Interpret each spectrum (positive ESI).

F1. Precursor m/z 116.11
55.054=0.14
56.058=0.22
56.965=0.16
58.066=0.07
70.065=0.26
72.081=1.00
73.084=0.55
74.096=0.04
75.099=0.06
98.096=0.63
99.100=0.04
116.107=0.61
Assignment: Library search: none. No confident formula. tR 17.9 min.

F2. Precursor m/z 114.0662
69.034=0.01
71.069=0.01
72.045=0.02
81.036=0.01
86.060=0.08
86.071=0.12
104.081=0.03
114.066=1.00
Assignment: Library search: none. No confident formula. Fragments with one fitting formula: 86.071 C3H8N3+, 86.060 C4H8NO+, 72.045 C3H6NO+, 69.034 C4H5O+. tR 17.8 min.

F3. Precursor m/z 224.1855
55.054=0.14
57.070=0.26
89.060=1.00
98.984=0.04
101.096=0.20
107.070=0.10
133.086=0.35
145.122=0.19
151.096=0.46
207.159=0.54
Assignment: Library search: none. No confident formula. Fragments with one fitting formula: 107.070 C4H11O3+. tR 17.7 min.

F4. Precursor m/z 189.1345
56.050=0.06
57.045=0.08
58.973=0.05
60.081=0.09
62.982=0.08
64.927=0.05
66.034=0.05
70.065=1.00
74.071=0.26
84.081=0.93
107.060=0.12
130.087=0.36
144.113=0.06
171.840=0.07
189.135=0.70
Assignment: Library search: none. No confident formula. Fragments with one fitting formula: 144.113 C6H14N3O+, 84.081 C5H10N+, 74.071 C2H8N3+, 70.065 C4H8N+, 66.034 C4H4N+, 60.081 C3H10N+, 57.045 C2H5N2+, 56.050 C3H6N+. tR 17.7 min.

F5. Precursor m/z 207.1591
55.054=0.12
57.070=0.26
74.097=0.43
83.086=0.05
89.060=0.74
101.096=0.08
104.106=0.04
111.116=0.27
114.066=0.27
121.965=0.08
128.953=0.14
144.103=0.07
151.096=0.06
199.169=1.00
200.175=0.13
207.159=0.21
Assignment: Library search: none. No confident formula. Fragments with one fitting formula: 101.096 C6H13O+, 89.060 C4H9O2+, 74.097 C4H12N+, 57.070 C4H9+. tR 17.7 min.

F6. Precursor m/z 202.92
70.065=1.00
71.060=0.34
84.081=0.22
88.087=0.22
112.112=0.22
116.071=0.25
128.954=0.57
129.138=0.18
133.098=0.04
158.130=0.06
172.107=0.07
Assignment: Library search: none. No confident formula. tR 17.7 min.

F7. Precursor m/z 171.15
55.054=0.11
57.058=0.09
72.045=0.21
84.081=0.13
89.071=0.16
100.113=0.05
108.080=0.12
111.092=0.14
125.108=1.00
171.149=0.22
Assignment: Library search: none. No confident formula. Fragments with one fitting formula: 125.108 C7H13N2+, 111.092 C6H11N2+, 89.071 C3H9N2O+, 84.081 C5H10N+, 72.045 C3H6NO+, 55.054 C4H7+. tR 17.9 min.

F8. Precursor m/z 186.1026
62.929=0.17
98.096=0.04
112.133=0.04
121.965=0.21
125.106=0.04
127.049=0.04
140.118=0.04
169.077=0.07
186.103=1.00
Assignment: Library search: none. No confident formula. Fragments with one fitting formula: 98.096 C6H12N+. tR 17.8 min.

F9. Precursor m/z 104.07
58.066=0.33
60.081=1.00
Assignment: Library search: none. No confident formula. Fragments with one fitting formula: 60.081 C3H10N+. tR 17.7 min.

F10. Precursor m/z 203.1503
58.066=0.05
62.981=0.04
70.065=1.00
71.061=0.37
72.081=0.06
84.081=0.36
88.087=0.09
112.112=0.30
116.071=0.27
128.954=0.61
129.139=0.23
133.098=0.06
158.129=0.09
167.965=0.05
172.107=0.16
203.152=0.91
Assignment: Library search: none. No confident formula. Fragments with one fitting formula: 158.129 C7H16N3O+, 133.098 C5H13N2O2+, 116.071 C5H10NO2+, 112.112 C7H14N+, 88.087 C3H10N3+, 84.081 C5H10N+, 72.081 C4H10N+, 71.061 C3H7N2+, 70.065 C4H8N+, 58.066 C3H8N+. tR 17.8 min.

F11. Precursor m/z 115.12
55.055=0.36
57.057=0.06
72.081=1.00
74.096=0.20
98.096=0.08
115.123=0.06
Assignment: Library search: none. No confident formula. tR 17.6 min.

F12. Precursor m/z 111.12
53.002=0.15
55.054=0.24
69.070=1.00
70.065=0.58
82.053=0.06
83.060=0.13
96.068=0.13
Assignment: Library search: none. No confident formula. tR 17.7 min.

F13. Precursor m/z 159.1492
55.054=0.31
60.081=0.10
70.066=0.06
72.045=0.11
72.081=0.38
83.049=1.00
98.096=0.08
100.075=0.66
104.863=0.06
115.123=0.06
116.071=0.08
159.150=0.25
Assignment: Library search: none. No confident formula. Fragments with one fitting formula: 115.123 C6H15N2+, 100.075 C5H10NO+, 98.096 C6H12N+, 72.081 C4H10N+, 72.045 C3H6NO+, 70.066 C4H8N+, 60.081 C3H10N+, 55.054 C4H7+. tR 17.8 min.

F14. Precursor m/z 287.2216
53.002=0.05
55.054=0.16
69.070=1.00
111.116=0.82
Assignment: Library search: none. No confident formula. Fragments with one fitting formula: 69.070 C5H9+, 55.054 C4H7+. tR 17.8 min.

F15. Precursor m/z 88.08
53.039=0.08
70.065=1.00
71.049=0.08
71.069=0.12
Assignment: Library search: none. No confident formula. tR 17.8 min.

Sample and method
Organism: Homo sapiens
MS platform: Q Exactive
Clinical group: resistant hypertension patients
Method: pHILIC, Q Exactive, positive mode MS/MS
Smoking: ExSmoker
Material: urine
Extract: chloroform/methanol/water (1:3:1)
Study: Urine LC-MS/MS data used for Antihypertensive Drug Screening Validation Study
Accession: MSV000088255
